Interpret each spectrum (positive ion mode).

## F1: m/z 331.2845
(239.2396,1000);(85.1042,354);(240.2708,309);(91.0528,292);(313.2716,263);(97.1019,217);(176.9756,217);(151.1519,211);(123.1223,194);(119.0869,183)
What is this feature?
Ion C19H39O4+, likely [M+H]+ of C19H38O4; structure open. Much of the strong signal is not assigned to this ion. Retention time: 430 s.

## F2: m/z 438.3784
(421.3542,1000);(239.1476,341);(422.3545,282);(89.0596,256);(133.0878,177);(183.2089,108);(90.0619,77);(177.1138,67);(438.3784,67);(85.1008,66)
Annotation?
Ion formula probably C23H52NO6+. Another ion of the same compound would help confirm this. Retention time: 419 s.

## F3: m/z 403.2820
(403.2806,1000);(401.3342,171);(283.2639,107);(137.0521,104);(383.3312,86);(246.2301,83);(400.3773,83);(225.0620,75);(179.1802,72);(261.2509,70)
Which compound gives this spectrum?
Ion formula probably C23H40NaO4+. Another ion of the same compound would help confirm this. Retention time: 442 s.

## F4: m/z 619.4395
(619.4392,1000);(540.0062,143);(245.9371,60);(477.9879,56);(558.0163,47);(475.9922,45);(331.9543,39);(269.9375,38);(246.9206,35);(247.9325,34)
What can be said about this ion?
Ion formula probably C31H64NaO10+. Another ion of the same compound would help confirm this. Retention time: 415 s.

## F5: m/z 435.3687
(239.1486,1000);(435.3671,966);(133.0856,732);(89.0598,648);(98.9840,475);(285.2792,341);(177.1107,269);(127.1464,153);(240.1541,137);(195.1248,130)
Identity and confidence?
Ion C24H51O6+, likely [M+H]+ of C24H50O6; structure open. This scan alone may not settle the call. Estimated probability 0.77. Retention time: 438 s.
Candidates for C24H50O6 [M+H]+, with the chance of each: CCCCCCCCCCCCCCOCCOCCOCCOCCOCCO (34%) | CCCCCCCCOCCOCCOCCOCCOCCOCCCCCC (17%) | CCCCCCCOCCOCCOCCOCCOCCOCCCCCCC (4%) | CCCCCCCCCCOCCOCCOCCOCCOCCOCCCC (3%) | other (42%)
Peaks: 435.3671 = C24H51O6+ (precursor) | 285.2792 = C18H37O2+ | 239.1486 = C10H23O6+

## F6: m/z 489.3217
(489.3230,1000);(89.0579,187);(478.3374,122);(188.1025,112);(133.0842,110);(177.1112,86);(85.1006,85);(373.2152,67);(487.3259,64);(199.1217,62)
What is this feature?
Fragments with one fitting formula: 85.1006 C6H13+. Retention time: 442 s.

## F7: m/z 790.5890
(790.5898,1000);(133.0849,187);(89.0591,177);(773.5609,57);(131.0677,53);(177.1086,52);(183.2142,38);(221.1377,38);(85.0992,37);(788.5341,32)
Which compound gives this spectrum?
Ion formula probably C39H84NO14+. This scan alone may not settle the call. Estimated probability 0.73. Retention time: 409 s.
Candidates for C39H80O14 [M+NH4]+, with the chance of each: CCCCCCCCCCCCCOCCOCCOCCOCCOCCOCCOCCOCCOCCOCCOCCOCCOCCO (13%) | other (87%)
Peaks: 790.5898 = C39H84NO14+ (precursor) | 773.5609 = C39H81O14+ loss of NH3 | 221.1377 = C10H21O5+ | 133.0849 = C6H13O3+ | 89.0591 = C4H9O2+

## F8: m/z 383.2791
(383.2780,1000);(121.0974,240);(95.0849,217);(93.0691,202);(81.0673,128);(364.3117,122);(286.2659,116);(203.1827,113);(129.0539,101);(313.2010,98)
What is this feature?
Ion formula probably C22H39O5+. Retention time: 434 s.

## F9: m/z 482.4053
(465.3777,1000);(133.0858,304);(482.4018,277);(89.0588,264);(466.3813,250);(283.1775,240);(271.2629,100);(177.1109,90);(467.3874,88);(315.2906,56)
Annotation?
Ion C25H56NO7+, likely [M+NH4]+ of C25H52O7; structure open. Estimated probability 0.87. Retention time: 418 s.
Candidates for C25H52O7 [M+NH4]+, with the chance of each: CCCCCCCCCCCCCOCCOCCOCCOCCOCCOCCO (33%) | CC(C)CCCCCCCCCCOCCOCCOCCOCCOCCOCCO (15%) | other (52%)
Peaks: 482.4018 = C25H56NO7+ (precursor) | 465.3777 = C25H53O7+ loss of NH3

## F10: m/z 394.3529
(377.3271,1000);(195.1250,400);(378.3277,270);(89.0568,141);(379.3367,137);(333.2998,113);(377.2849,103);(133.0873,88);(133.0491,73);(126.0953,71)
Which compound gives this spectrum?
Ion formula probably C21H48NO5+. Class: Organooxygen compounds. This scan alone may not settle the call. Estimated probability 0.83. Retention time: 420 s.
Peaks: 377.3271 = C21H45O5+ loss of NH3 | 333.2998 = C19H41O4+ loss of C2H7NO | 133.0491 = C5H9O4+

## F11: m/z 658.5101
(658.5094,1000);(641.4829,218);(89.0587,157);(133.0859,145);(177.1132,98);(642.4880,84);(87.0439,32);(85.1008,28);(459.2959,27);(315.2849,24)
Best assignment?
Tentatively C13-Alcohol-10-ethoxylate, CCCCCCCCCCCCCOCCOCCOCCOCCOCCOCCOCCOCCOCCOCCO or a related isomer (C33H68O11, [M+NH4]+). This scan alone may not settle the call. Estimated probability 0.51. Retention time: 414 s.
Candidates for C33H68O11 [M+NH4]+, with the chance of each: C13-Alcohol-10-ethoxylate, CCCCCCCCCCCCCOCCOCCOCCOCCOCCOCCOCCOCCOCCOCCO (31%) | other (69%)
Peaks: 658.5094 = C33H72NO11+ (precursor) | 641.4829 = C33H69O11+ loss of NH3 | 133.0859 = C6H13O3+ | 89.0587 = C4H9O2+ | 87.0439 = C4H7O2+ | 85.1008 = C6H13+

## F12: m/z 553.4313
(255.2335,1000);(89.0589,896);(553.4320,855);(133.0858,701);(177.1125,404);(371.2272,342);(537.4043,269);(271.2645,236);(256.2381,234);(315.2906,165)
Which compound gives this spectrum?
Ion C29H61O9+, likely [M+H]+ of C29H60O9; structure open. Class: Organooxygen compounds. Estimated probability 0.74. Retention time: 415 s.
Candidates for C29H60O9 [M+H]+, with the chance of each: CCCCCCCCCCCCCOCCOCCOCCOCCOCCOCCOCCOCCO (42%) | other (58%)
Peaks: 553.4320 = C29H61O9+ (precursor) | 371.2272 = C16H35O9+ | 315.2906 = C19H39O3+ | 177.1125 = C8H17O4+ | 133.0858 = C6H13O3+ | 89.0589 = C4H9O2+

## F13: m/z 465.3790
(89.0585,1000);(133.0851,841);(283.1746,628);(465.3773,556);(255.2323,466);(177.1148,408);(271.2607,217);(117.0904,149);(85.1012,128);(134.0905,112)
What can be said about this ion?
Ion C25H53O7+, likely [M+H]+ of C25H52O7; structure open. Estimated probability 0.96. Retention time: 418 s.
Candidates for C25H52O7 [M+H]+, with the chance of each: CCCCCCCCCCCCCOCCOCCOCCOCCOCCOCCO (26%) | CC(C)CCCCCCCCCCOCCOCCOCCOCCOCCOCCO (4%) | other (70%)
Peaks: 465.3773 = C25H53O7+ (precursor) | 283.1746 = C12H27O7+ | 255.2323 = C16H31O2+ | 117.0904 = C6H13O2+ | 85.1012 = C6H13+

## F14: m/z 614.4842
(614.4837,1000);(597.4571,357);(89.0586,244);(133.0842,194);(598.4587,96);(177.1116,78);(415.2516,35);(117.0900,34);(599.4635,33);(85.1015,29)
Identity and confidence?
Tentatively CCCCCCCCCCCCCOCCOCCOCCOCCOCCOCCOCCOCCOCCO or a related isomer (C31H64O10, [M+NH4]+). Estimated probability 0.51. Retention time: 415 s.
Candidates for C31H64O10 [M+NH4]+, with the chance of each: CCCCCCCCCCCCCOCCOCCOCCOCCOCCOCCOCCOCCOCCO (37%) | CC(C)CCCCCCCCCCOCCOCCOCCOCCOCCOCCOCCOCCOCCO (6%) | CCCCCCCCCCC(C)COCCOCCOCCOCCOCCOCCOCCOCCOCCO (4%) | other (53%)
Peaks: 614.4837 = C31H68NO10+ (precursor) | 597.4571 = C31H65O10+ loss of NH3 | 415.2516 = C18H39O10+ | 177.1116 = C8H17O4+ | 117.0900 = C6H13O2+ | 89.0586 = C4H9O2+ | 85.1015 = C6H13+

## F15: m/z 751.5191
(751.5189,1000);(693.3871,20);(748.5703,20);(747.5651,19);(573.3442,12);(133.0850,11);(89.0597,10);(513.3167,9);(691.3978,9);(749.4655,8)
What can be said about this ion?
Composition C37H76NaO13+; not identified further. Another ion of the same compound would help confirm this. Retention time: 409 s.

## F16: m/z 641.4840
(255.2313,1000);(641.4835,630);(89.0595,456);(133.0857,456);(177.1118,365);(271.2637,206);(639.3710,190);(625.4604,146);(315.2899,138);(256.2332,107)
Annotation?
Ion C33H69O11+, likely [M+H]+ of C33H68O11; structure open. Estimated probability 0.83. Retention time: 412 s.
Candidates for C33H68O11 [M+H]+, with the chance of each: C13-Alcohol-10-ethoxylate, CCCCCCCCCCCCCOCCOCCOCCOCCOCCOCCOCCOCCOCCOCCO (46%) | other (54%)
Peaks: 641.4835 = C33H69O11+ (precursor) | 315.2899 = C19H39O3+ | 271.2637 = C17H35O2+ | 255.2313 = C16H31O2+ | 177.1118 = C8H17O4+ | 133.0857 = C6H13O3+ | 89.0595 = C4H9O2+

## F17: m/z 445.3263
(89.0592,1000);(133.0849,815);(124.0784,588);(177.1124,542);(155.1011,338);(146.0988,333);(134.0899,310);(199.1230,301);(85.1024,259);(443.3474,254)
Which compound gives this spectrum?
Fragments with one fitting formula: 89.0592 C4H9O2+. Retention time: 444 s.

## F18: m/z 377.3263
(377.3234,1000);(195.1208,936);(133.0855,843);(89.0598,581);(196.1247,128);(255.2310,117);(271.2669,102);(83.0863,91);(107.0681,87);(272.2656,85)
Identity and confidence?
Composition C21H45O5+; not identified further. This scan alone may not settle the call. Estimated probability 0.98. Retention time: 419 s.
Peaks: 377.3234 = C21H45O5+ (precursor) | 83.0863 = C6H11+

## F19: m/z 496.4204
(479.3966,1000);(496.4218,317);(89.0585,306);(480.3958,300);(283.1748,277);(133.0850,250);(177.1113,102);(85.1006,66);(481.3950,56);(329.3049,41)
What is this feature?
Ion formula probably C26H58NO7+. This scan alone may not settle the call. Retention time: 436 s.

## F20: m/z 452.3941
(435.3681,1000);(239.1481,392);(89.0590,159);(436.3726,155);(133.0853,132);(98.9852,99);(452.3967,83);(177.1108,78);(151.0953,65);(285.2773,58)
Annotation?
Ion formula probably C24H54NO6+. Estimated probability 0.69. Retention time: 439 s.
Candidates for C24H50O6 [M+NH4]+, with the chance of each: CCCCCCCCCCCCCCOCCOCCOCCOCCOCCO (14%) | other (86%)
Peaks: 452.3967 = C24H54NO6+ (precursor) | 435.3681 = C24H51O6+ loss of NH3 | 239.1481 = C10H23O6+ | 151.0953 = C6H15O4+

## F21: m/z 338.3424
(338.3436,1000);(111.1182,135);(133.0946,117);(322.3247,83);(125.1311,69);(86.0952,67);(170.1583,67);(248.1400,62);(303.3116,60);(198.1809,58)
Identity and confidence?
No confident match or formula. Retention time: 425 s.

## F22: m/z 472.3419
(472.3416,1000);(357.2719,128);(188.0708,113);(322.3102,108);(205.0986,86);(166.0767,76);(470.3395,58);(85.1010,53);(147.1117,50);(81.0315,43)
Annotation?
Ion formula probably C29H46NO4+. Retention time: 445 s.

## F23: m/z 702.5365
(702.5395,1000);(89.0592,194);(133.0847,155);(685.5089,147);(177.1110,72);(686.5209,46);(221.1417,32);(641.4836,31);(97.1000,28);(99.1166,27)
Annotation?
Tentatively CCCCCCCCCCCCCOCCOCCOCCOCCOCCOCCOCCOCCOCCOCCOCCO or a related isomer (C35H72O12, [M+NH4]+). Estimated probability 0.51. Retention time: 412 s.
Candidates for C35H72O12 [M+NH4]+, with the chance of each: CCCCCCCCCCCCCOCCOCCOCCOCCOCCOCCOCCOCCOCCOCCOCCO (41%) | CC(C)CCCCCCCCCCOCCOCCOCCOCCOCCOCCOCCOCCOCCOCCOCCO (7%) | other (52%)
Peaks: 702.5395 = C35H76NO12+ (precursor) | 685.5089 = C35H73O12+ loss of NH3 | 641.4836 = C33H69O11+ loss of C2H7NO | 221.1417 = C13H19NO2+• | 177.1110 = C8H17O4+ | 133.0847 = C6H13O3+ | 99.1166 = C7H15+ | 97.1000 = C7H13+ | 89.0592 = C4H9O2+

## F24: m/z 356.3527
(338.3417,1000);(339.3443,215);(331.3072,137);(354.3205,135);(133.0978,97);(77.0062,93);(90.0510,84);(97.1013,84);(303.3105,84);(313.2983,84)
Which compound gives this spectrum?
Ion C22H46NO2+, likely [M+H]+ of C22H45NO2; structure open. Estimated probability 0.71. Retention time: 425 s.
Peaks: 338.3417 = C22H44NO+ loss of H2O | 97.1013 = C7H13+

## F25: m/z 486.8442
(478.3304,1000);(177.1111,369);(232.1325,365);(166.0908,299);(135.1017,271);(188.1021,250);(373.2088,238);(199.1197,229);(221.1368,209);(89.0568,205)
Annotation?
Fragments with one fitting formula: 135.1017 C6H15O3+. Retention time: 443 s.

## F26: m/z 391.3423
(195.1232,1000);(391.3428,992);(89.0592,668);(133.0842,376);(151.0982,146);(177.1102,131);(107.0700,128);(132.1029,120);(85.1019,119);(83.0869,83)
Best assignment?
Ion C22H47O5+, likely [M+H]+ of C22H46O5; structure open. This scan alone may not settle the call. Estimated probability 0.73. Retention time: 440 s.
Candidates for C22H46O5 [M+H]+, with the chance of each: 2-[2-[2-(2-tetradecoxyethoxy)ethoxy]ethoxy]ethanol, CCCCCCCCCCCCCCOCCOCCOCCOCCO (31%) | 2-[2-[2-(2-tetradecan-6-yloxyethoxy)ethoxy]ethoxy]ethanol, CCCCCCCCC(CCCCC)OCCOCCOCCOCCO (4%) | other (65%)
Peaks: 391.3428 = C22H47O5+ (precursor) | 195.1232 = C8H19O5+ | 107.0700 = C4H11O3+ | 85.1019 = C6H13+

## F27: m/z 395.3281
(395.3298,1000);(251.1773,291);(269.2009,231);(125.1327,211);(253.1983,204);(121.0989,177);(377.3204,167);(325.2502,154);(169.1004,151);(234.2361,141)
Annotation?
Ion formula probably C28H43O+. This scan alone may not settle the call. Retention time: 423 s.

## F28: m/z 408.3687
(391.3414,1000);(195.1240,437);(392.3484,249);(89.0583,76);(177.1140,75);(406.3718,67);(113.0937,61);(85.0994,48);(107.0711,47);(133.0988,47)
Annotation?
Tentatively 2-[2-[2-(2-tetradecoxyethoxy)ethoxy]ethoxy]ethanol, CCCCCCCCCCCCCCOCCOCCOCCOCCO or a related isomer (C22H46O5, [M+NH4]+). This scan alone may not settle the call. Estimated probability 0.61. Retention time: 440 s.
Candidates for C22H46O5 [M+NH4]+, with the chance of each: 2-[2-[2-(2-tetradecoxyethoxy)ethoxy]ethoxy]ethanol, CCCCCCCCCCCCCCOCCOCCOCCOCCO (61%) | other (39%)
Peaks: 391.3414 = C22H47O5+ loss of NH3

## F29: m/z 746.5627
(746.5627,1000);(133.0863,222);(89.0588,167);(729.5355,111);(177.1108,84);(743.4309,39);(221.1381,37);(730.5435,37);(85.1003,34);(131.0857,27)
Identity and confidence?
Ion C37H80NO13+, likely [M+NH4]+ of C37H76O13; structure open. Estimated probability 0.75. Retention time: 411 s.
Candidates for C37H76O13 [M+NH4]+, with the chance of each: CCCCCCCCCCCCCOCCOCCOCCOCCOCCOCCOCCOCCOCCOCCOCCOCCO (20%) | CC(C)CCCCCCCCCCOCCOCCOCCOCCOCCOCCOCCOCCOCCOCCOCCOCCO (4%) | other (76%)
Peaks: 746.5627 = C37H80NO13+ (precursor) | 729.5355 = C37H77O13+ loss of NH3 | 221.1381 = C10H21O5+ | 177.1108 = C8H17O4+ | 133.0863 = C6H13O3+ | 131.0857 = C10H11+ | 89.0588 = C4H9O2+ | 85.1003 = C6H13+

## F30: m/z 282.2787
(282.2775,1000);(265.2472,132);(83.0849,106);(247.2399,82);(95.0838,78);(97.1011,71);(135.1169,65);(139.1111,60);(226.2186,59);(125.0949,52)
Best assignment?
Composition C18H36NO+; not identified further. Retention time: 432 s.

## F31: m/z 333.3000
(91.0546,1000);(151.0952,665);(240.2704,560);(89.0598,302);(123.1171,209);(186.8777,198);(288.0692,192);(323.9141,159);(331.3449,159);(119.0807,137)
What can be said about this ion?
Likely 2-[2-(2-tridecoxyethoxy)ethoxy]ethanol, CCCCCCCCCCCCCOCCOCCOCCO or a close isomer (C19H40O4, [M+H]+). Estimated probability 0.70. Retention time: 421 s.
Candidates for C19H40O4 [M+H]+, with the chance of each: 2-[2-(2-tridecoxyethoxy)ethoxy]ethanol, CCCCCCCCCCCCCOCCOCCOCCO (70%) | other (30%)
Peaks: 151.0952 = C6H15O4+ | 123.1171 = C9H15+ | 91.0546 = C7H7+

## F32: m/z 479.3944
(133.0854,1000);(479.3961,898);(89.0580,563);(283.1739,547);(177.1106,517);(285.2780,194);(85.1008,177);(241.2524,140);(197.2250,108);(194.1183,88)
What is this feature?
Ion C26H55O7+, likely [M+H]+ of C26H54O7; structure open. This scan alone may not settle the call. Estimated probability 0.76. Retention time: 437 s.
Candidates for C26H54O7 [M+H]+, with the chance of each: 3,6,9,12,15,18-Hexaoxadotriacontan-1-ol, CCCCCCCCCCCCCCOCCOCCOCCOCCOCCOCCO (31%) | CCCCCCCCOCCOCCOCCOCCOCCOCCOCCCCCC (3%) | other (66%)
Peaks: 479.3961 = C26H55O7+ (precursor) | 285.2780 = C18H37O2+ | 283.1739 = C12H27O7+ | 241.2524 = C16H33O+ | 197.2250 = C14H29+ | 85.1008 = C6H13+

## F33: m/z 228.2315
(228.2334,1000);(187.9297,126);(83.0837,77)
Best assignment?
Composition C14H30NO+; not identified further. This scan alone may not settle the call. Retention time: 432 s.

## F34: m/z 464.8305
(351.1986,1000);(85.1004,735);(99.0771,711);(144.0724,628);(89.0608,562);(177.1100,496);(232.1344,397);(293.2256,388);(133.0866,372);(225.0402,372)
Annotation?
Fragments with one fitting formula: 133.0866 C6H13O3+, 85.1004 C6H13+. Retention time: 444 s.

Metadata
Organism: Homo sapiens
Acquired on: maXis impact HD
Material: stool (fecal swab)
Extract: 90% ethanol-water
Method: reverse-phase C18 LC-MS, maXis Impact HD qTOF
Data set: American Gut Phase 1 - Metabolomics
Tags: human, stool, fecal, metabolome
